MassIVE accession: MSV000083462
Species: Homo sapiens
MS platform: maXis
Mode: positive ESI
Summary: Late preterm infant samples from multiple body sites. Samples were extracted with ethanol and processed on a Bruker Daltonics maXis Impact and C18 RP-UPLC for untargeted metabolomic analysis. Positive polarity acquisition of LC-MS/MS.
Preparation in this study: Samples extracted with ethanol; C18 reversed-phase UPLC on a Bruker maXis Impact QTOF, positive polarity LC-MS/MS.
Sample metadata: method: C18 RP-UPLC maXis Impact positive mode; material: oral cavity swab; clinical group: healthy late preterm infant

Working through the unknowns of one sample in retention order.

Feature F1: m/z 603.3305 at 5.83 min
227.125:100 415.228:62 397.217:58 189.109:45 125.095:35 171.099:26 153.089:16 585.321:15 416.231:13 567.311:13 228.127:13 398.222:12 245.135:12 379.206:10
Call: Tentative composition C30H51O12+. Another ion of the same compound would help confirm this. Much of the strong signal is not assigned to this ion.

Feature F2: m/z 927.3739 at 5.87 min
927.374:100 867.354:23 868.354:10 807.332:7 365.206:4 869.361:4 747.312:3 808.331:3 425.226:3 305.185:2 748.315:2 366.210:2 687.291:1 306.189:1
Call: Losses from the precursor: C2H4O2 to 867.354, C6H12O6 to 747.312. No formula scored well. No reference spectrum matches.

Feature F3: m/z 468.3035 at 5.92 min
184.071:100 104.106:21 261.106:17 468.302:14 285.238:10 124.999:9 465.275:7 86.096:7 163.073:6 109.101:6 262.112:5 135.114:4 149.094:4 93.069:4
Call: Tentative composition C22H47NO7P+. A better scan would help confirm this.

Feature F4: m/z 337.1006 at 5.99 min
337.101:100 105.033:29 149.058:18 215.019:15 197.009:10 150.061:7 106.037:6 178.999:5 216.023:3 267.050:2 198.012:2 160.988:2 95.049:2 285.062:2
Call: No formula scored well. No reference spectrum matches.

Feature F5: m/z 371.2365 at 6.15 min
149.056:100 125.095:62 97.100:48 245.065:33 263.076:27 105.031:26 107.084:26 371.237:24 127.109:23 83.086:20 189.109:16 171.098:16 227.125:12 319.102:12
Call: Small ions: 97.100 C7H13+, 83.086 C6H11+. No formula scored well. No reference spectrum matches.

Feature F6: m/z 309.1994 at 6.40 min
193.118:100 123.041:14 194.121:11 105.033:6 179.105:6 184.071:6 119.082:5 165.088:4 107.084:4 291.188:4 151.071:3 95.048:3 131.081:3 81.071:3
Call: Candidate ion formulas, none certain: C13H29N2O6+ (83% of fragment height). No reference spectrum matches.

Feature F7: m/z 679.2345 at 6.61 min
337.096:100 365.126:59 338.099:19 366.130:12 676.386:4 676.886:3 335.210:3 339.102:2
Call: Candidate ion formulas, none certain: C43H35O8+ (86% of fragment height). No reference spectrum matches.

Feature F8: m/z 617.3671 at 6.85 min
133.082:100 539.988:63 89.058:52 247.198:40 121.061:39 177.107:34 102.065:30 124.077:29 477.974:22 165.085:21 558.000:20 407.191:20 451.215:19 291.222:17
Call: No formula scored well. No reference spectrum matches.

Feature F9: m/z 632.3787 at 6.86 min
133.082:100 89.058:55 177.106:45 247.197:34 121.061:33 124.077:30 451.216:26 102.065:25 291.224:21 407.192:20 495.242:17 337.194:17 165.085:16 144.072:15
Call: No formula scored well. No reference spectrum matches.

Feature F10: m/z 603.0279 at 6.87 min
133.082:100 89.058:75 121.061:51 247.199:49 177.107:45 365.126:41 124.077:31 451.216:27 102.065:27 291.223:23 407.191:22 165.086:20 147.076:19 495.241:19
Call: No formula scored well. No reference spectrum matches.

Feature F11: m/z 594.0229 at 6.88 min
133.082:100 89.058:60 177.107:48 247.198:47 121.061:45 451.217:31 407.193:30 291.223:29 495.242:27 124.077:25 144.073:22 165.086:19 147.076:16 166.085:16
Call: No formula scored well. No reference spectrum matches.

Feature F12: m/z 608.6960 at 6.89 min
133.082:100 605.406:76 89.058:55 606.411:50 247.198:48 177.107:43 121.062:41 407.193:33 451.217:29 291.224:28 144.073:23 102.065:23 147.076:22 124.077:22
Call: No formula scored well. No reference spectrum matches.

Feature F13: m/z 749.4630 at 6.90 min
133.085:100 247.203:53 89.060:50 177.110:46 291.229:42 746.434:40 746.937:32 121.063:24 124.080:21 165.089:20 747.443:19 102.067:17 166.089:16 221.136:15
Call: Small ions: 89.060 C4H9O2+. No formula scored well. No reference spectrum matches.

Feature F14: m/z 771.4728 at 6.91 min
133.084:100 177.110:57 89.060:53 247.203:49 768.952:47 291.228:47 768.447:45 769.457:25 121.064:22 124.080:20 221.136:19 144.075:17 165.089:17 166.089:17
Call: Small ions: 89.060 C4H9O2+. No formula scored well. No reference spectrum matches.

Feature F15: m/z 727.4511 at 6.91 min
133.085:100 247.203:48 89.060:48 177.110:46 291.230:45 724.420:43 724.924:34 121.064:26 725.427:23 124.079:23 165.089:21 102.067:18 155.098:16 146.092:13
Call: Small ions: 89.060 C4H9O2+. No formula scored well. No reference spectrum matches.

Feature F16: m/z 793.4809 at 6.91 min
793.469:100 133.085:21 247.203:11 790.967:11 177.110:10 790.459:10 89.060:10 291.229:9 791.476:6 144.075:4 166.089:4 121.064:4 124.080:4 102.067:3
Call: Small ions: 89.060 C4H9O2+. No formula scored well. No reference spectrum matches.

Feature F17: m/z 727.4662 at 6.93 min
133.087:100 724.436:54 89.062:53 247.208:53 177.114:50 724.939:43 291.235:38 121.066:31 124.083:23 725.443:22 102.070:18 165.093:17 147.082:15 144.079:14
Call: Small ions: 89.062 C4H9O2+. No formula scored well. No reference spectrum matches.

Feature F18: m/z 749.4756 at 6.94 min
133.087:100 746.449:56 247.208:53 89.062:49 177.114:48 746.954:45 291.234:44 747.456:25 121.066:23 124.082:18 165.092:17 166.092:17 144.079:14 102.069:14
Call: Small ions: 89.062 C4H9O2+. No formula scored well. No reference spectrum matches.

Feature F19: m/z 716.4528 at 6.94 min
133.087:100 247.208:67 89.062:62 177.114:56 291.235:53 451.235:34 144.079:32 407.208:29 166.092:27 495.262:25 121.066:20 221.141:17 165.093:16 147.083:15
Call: Small ions: 89.062 C4H9O2+. No formula scored well. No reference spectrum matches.

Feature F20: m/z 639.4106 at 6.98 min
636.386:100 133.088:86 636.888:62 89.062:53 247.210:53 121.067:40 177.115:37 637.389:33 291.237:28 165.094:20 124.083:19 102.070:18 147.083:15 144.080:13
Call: Tentative composition C33H60NaO10+. A better scan would help confirm this.

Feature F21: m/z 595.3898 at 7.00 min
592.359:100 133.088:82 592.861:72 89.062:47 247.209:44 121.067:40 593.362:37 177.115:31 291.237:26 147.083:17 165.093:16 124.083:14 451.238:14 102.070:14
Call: Tentative composition C31H56NaO9+. A better scan would help confirm this.

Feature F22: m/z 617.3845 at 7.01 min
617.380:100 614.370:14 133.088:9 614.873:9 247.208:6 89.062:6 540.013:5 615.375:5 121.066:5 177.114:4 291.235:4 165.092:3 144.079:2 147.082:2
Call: Small ions: 89.062 C4H9O2+. No formula scored well. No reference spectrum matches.

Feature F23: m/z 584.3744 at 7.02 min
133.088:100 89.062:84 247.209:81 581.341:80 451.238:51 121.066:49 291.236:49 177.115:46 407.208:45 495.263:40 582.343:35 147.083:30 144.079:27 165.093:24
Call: Small ions: 89.062 C4H9O2+. No formula scored well. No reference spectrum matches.

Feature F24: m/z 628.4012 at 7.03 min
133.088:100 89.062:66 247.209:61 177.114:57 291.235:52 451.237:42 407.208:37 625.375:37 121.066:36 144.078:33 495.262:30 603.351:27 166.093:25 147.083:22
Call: Small ions: 89.062 C4H9O2+. No formula scored well. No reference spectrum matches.

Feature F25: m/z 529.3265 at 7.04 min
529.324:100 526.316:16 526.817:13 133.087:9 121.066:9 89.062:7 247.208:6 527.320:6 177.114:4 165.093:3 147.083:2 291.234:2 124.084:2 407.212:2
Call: Tentative composition C26H51NaO7P+. Another ion of the same compound would help confirm this.
Annotated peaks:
  121.066: C8H9O+
  147.083: C10H11O+
  165.093: C10H13O2+
  247.208: C17H27O+
  291.234: C19H31O2+
  529.324: C26H51NaO7P+ (precursor)

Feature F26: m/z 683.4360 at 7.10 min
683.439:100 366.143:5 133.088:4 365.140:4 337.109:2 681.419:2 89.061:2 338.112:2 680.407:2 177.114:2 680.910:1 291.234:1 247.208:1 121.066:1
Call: Tentative composition C35H64NaO11+.

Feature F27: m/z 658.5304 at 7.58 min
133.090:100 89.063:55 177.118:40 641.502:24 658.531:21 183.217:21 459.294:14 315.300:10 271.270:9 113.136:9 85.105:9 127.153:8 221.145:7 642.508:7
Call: Tentative composition C37H72NO8+. The call may need more than this one scan.
Annotated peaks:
  459.294: C24H43O8+
  641.502: C37H69O8+
  658.531: C37H72NO8+ (precursor)

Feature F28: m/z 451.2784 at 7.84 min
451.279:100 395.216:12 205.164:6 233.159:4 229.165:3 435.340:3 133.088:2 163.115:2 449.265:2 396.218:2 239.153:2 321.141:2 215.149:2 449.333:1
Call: Tentative composition C27H40NaO4+. Another ion of the same compound would help confirm this.

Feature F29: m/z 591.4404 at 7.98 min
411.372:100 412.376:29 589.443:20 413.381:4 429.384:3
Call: Candidate ion formulas, none certain: C32H64O7P+ (79% of fragment height). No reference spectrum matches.
